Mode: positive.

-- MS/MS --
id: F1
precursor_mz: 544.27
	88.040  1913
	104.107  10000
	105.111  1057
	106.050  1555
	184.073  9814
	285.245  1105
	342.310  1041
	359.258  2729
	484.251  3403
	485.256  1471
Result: By mass alone: 106.050 C3H8NO3+, 104.107 C5H14NO+, 88.040 C3H6NO2+. Often a marker: 104.107 (choline); isomers are possible. tR 16.5 min.

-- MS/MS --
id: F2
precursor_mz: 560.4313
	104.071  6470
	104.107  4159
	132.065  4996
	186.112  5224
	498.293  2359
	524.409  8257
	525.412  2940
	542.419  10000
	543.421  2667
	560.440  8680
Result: By mass alone: 132.065 C5H10NO3+, 104.107 C5H14NO+, 104.071 C4H10NO2+. Often a marker: 104.107 (choline); isomers are possible. tR 16.5 min.

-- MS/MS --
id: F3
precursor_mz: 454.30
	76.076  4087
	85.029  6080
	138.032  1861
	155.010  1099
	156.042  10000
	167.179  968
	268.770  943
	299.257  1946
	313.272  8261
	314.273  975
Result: By mass alone: 85.029 C4H5O2+, 76.076 C3H10NO+. tR 16.6 min.

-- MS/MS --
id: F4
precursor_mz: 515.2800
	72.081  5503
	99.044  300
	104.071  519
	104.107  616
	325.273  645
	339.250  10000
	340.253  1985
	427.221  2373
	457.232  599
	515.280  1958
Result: By mass alone: 104.107 C5H14NO+, 104.071 C4H10NO2+, 72.081 C4H10N+. tR 16.6 min.

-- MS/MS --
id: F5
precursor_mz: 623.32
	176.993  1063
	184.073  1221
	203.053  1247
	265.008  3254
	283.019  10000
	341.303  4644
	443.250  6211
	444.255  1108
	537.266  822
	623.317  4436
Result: Not annotated. tR 16.6 min.

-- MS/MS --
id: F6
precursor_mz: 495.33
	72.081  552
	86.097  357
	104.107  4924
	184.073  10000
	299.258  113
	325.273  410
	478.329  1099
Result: By mass alone: 104.107 C5H14NO+, 72.081 C4H10N+. Often a marker: 104.107 (choline); isomers are possible. tR 16.6 min.

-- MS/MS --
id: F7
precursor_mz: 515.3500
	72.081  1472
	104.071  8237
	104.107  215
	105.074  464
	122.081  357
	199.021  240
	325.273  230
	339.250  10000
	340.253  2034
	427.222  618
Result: By mass alone: 104.071 C4H10NO2+, 72.081 C4H10N+. tR 16.6 min.

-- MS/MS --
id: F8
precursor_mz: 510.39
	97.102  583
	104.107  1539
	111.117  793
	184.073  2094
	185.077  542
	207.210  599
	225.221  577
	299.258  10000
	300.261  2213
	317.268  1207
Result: By mass alone: 111.117 C8H15+, 104.107 C5H14NO+, 97.102 C7H13+. Often a marker: 104.107 (choline); isomers are possible. tR 16.6 min.

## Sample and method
Organism: Theonella swinhoei
Acquired on: Q Exactive
Preparation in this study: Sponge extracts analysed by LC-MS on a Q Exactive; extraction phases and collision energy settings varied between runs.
Data set: Theonella swinhoei (white chemotype)
